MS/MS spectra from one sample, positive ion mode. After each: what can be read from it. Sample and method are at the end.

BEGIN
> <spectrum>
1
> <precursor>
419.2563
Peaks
[81.0703,45](C6H9+) [95.0863,44](C7H11+)
[98.9846,94](H4O4P+) [121.1014,62](C9H13+)
[135.1170,56](C10H15+) [155.0107,1000](C3H8O5P+)
[247.2426,121](C18H31+) [265.2531,415](C18H33O+)
[266.2571,87] [419.2591,79](C21H40O6P+ (precursor))
END
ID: Ion formula probably C21H40O6P+. Likely class: Glycerophospholipids. Confidence 0.76. tR 530 s.

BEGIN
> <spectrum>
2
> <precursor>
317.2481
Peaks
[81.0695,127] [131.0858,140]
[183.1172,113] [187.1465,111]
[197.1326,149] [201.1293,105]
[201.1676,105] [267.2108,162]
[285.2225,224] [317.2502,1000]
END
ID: Losses from the precursor: CH4O to 285.2225. Low-mass fragments fit 131.0858 C10H11+, 81.0695 C6H9+. tR 549 s.

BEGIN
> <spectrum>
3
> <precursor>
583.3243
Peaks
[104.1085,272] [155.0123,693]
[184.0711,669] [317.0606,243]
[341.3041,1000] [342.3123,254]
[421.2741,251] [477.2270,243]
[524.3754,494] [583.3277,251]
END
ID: Unassigned. tR 527 s.

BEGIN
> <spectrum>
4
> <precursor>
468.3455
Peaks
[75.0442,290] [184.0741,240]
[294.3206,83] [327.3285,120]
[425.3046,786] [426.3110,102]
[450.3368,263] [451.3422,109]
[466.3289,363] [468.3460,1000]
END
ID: The ion is C23H51NO6P+. tR 530 s.

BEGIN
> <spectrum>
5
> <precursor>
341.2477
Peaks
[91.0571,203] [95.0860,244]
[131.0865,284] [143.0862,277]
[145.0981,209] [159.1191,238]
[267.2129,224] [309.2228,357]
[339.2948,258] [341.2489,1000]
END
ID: Low-mass fragments fit 95.0860 C7H11+. tR 546 s.

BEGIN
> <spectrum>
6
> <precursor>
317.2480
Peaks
[91.0551,202](C7H7+) [95.0852,235](C7H11+)
[117.0699,187](C9H9+) [119.0860,199](C9H11+)
[131.0856,381](C10H11+) [183.1189,208]
[201.1242,196] [267.2136,179]
[285.2245,314] [317.2482,1000](C21H33O2+ (precursor))
END
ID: Likely formula C21H32O2 ([M+H]+, ion C21H33O2+). Likely class: Fatty Acyls. Confidence 0.72. tR 550 s.

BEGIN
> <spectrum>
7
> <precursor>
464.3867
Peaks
[86.0963,73](C5H12N+) [124.9986,81]
[155.0094,115] [184.0740,915](C5H15NO4P+)
[185.0758,60] [291.2702,114]
[365.3063,148] [366.3147,50]
[429.3445,61] [464.3860,1000](C25H55NO4P+ (precursor))
END
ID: Ion formula probably C25H55NO4P+. Confidence 0.55. tR 550 s.

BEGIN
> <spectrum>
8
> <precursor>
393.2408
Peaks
[81.0704,45](C6H9+) [85.1005,80](C6H13+)
[95.0854,73](C7H11+) [98.9822,125]
[109.1010,86](C8H13+) [131.0873,44]
[155.0108,1000](C3H8O5P+) [195.1229,45]
[239.2390,108] [393.2385,116](C19H38O6P+ (precursor))
END
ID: Ion formula probably C19H38O6P+. This scan alone may not settle the call. Confidence 0.83. tR 550 s.

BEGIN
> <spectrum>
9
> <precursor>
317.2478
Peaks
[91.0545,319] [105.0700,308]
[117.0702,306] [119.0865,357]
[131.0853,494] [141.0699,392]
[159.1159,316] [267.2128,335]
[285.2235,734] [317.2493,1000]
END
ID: The ion is C21H33O2+. This scan alone may not settle the call. tR 553 s.

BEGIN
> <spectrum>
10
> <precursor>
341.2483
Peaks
[79.0549,300](C6H7+) [117.0702,414](C9H9+)
[119.0844,298] [129.0692,434](C10H9+)
[143.0857,458](C11H11+) [145.1003,311](C11H13+)
[157.1011,233](C12H13+) [171.1160,507](C13H15+)
[309.2213,458](C22H29O+) [341.2484,1000](C23H33O2+ (precursor))
END
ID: The ion is C23H33O2+. This scan alone may not settle the call. Confidence 0.94. tR 547 s.

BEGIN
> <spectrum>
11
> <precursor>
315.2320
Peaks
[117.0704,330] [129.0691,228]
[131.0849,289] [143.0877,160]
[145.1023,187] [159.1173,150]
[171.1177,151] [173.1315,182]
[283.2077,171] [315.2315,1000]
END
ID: The ion is C21H31O2+. This scan alone may not settle the call. tR 530 s.

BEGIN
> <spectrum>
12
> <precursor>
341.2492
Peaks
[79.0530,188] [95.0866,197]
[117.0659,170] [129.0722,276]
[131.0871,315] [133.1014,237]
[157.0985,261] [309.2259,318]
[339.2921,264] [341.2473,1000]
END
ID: The ion is C23H33O2+. This scan alone may not settle the call. tR 545 s.

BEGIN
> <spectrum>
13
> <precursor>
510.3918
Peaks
[86.0967,156](C5H12N+) [104.1068,620](C5H14NO+)
[105.1128,60] [124.9998,141](C2H6O4P+)
[181.0250,54] [184.0739,580](C5H15NO4P+)
[240.0994,62](C8H19NO5P+) [507.3663,146]
[508.3752,912] [510.3921,1000](C26H57NO6P+ (precursor))
END
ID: The ion is C26H57NO6P+. Likely class: Glycerophospholipids. Confidence 1.00. tR 550 s.

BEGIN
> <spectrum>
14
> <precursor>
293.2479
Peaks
[79.0545,132](C6H7+) [81.0700,778](C6H9+)
[95.0854,934](C7H11+) [107.0855,217](C8H11+)
[109.1018,520](C8H13+) [123.1165,282](C9H15+)
[137.1320,195](C10H17+) [177.1277,147](C12H17O+)
[261.2235,156] [293.2480,1000](C19H33O2+ (precursor))
END
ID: A weak lead: FA 18:3 methyl ester, C19H32O2, [M+H]+. Confidence 0.52. tR 533 s.

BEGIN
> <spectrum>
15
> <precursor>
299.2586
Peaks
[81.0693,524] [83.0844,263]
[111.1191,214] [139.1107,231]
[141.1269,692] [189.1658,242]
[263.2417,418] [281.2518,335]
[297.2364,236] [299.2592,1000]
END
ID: The ion is C18H35O3+. tR 543 s.

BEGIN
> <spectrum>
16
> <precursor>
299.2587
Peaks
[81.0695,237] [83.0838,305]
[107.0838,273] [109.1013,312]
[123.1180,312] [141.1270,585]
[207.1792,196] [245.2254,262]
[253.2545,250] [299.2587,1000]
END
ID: The ion is C18H35O3+. tR 544 s.

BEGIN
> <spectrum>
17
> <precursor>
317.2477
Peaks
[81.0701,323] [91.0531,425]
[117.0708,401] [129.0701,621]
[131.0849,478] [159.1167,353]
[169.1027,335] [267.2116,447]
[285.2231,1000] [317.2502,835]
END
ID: Low-mass fragments fit 159.1167 C12H15+, 129.0701 C10H9+, 81.0701 C6H9+. tR 542 s.

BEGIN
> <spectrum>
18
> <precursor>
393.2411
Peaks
[95.0851,59](C7H11+) [97.1006,42](C7H13+)
[98.9852,79](H4O4P+) [109.1015,46](C8H13+)
[155.0111,1000](C3H8O5P+) [239.2378,283](C16H31O+)
[240.2420,53] [345.2799,58]
[391.2790,58] [393.2410,175](C19H38O6P+ (precursor))
END
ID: Ion formula probably C19H38O6P+. Confidence 0.86. tR 553 s.
Candidates for C19H37O6P [M+H]+, with the chance of each: CPA(16:0/0:0), CCCCCCCCCCCCCCCC(=O)OCC1COP(=O)(O)O1 (0.44); something else (0.56)

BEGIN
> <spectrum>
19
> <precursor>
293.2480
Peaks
[81.0697,546](C6H9+) [93.0686,237]
[95.0850,750](C7H11+) [109.1005,390](C8H13+)
[123.1160,491](C9H15+) [137.1330,304](C10H17+)
[173.1330,289] [243.2124,180]
[261.2217,214](C18H29O+) [293.2460,1000](C19H33O2+ (precursor))
END
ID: The ion is C19H33O2+. This scan alone may not settle the call. Confidence 0.98. tR 535 s.

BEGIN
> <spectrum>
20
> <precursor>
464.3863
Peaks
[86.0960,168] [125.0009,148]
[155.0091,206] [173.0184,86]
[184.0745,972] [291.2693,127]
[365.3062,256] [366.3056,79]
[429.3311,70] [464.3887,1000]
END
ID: Ion formula probably C25H55NO4P+. tR 551 s.

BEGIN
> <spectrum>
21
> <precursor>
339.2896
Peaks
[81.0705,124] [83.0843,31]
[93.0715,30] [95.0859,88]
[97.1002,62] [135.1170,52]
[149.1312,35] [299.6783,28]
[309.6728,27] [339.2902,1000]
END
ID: The ion is C21H39O3+. tR 530 s.

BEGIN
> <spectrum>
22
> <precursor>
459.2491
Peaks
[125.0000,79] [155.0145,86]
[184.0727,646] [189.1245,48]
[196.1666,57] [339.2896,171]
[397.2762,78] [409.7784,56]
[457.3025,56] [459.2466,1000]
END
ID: No confident match or formula. tR 538 s.

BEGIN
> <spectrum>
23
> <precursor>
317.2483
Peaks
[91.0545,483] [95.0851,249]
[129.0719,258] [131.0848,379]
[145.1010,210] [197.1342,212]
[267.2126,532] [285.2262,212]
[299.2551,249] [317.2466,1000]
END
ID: Ion formula probably C21H33O2+. tR 543 s.

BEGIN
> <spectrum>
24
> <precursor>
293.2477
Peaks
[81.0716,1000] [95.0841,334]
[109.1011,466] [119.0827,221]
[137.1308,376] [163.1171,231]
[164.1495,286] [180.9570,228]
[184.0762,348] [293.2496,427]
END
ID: Low-mass fragments fit 109.1011 C8H13+. tR 537 s.

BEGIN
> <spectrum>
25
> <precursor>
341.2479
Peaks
[117.0696,250](C9H9+) [119.0864,181](C9H11+)
[129.0699,188](C10H9+) [131.0857,182](C10H11+)
[143.0856,193](C11H11+) [145.1017,141](C11H13+)
[171.1174,172](C13H15+) [213.1641,142](C16H21+)
[309.2219,235](C22H29O+) [341.2485,1000](C23H33O2+ (precursor))
END
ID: A weak lead: FA 22:6;O methyl ester, C23H34O3, [M+H-H2O]+. Confidence 0.57. tR 549 s.

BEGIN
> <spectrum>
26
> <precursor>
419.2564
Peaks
[81.0700,80](C6H9+) [95.0853,67](C7H11+)
[98.9845,121](H4O4P+) [121.1005,71](C9H13+)
[135.1174,56](C10H15+) [155.0107,1000](C3H8O5P+)
[184.0717,63] [247.2428,100](C18H31+)
[265.2543,394] [266.2558,77]
END
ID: Ion formula probably C21H40O6P+. Likely class: Glycerophospholipids. Confidence 0.76. tR 529 s.

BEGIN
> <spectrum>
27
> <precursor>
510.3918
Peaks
[86.0965,118](C5H12N+) [104.1068,800](C5H14NO+)
[124.9997,171](C2H6O4P+) [166.0598,45]
[181.0282,46] [184.0734,576](C5H15NO4P+)
[185.0769,58] [240.1001,62](C8H19NO5P+)
[508.3766,841] [510.3934,1000](C26H57NO6P+ (precursor))
END
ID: The ion is C26H57NO6P+. Confidence 1.00. tR 546 s.

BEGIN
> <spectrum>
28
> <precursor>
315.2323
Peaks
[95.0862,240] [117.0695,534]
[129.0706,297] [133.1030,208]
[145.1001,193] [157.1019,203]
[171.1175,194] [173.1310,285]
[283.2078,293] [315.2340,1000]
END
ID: Low-mass fragments fit 171.1175 C13H15+, 117.0695 C9H9+. tR 532 s.

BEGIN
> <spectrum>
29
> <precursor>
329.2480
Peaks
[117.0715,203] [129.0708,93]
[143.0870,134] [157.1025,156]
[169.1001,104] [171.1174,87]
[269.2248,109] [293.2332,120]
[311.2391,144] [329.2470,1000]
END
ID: The ion is C22H33O2+. tR 542 s.

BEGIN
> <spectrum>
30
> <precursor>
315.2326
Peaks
[117.0698,379](C9H9+) [129.0702,278](C10H9+)
[131.0849,501](C10H11+) [145.1014,261](C11H13+)
[157.1013,193](C12H13+) [169.1024,226]
[171.1179,189](C13H15+) [185.1318,251](C14H17+)
[283.2058,282](C20H27O+) [315.2334,1000](C21H31O2+ (precursor))
END
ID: A weak lead: FA 20:5;O methyl ester, C21H32O3, [M+H-H2O]+. Confidence 0.82. tR 531 s.

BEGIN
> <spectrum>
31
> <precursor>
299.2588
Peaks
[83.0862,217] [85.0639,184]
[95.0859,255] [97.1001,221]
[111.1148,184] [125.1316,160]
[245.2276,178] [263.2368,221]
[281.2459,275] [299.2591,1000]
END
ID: The ion is C18H35O3+. tR 535 s.

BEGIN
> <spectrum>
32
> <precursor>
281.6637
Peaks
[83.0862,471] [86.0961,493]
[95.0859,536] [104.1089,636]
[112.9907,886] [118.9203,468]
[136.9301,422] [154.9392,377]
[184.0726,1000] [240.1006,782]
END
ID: No annotation. tR 528 s.

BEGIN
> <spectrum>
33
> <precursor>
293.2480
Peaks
[81.0701,830](C6H9+) [95.0851,819](C7H11+)
[107.0857,161](C8H11+) [109.1012,446](C8H13+)
[123.1174,306](C9H15+) [137.1338,220]
[151.1461,151] [243.2134,230]
[261.2216,309](C18H29O+) [293.2472,1000](C19H33O2+ (precursor))
END
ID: A weak lead: FA 18:3 methyl ester, C19H32O2, [M+H]+. Confidence 0.52. tR 534 s.

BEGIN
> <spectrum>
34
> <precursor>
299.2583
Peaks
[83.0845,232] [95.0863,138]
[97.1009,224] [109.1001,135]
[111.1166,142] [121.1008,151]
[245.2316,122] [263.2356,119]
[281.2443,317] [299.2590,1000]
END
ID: The ion is C18H35O3+. tR 536 s.

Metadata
Organism: Homo sapiens
Mass spectrometer: maXis 4G
Preparation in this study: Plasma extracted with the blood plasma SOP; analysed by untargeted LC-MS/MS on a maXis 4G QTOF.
Clinical group: healthy
Material: blood plasma
Dataset: Nobel twin study blood plasma
Keywords: blood, serum, twins, NAFLD, Cirrhosis
Accession: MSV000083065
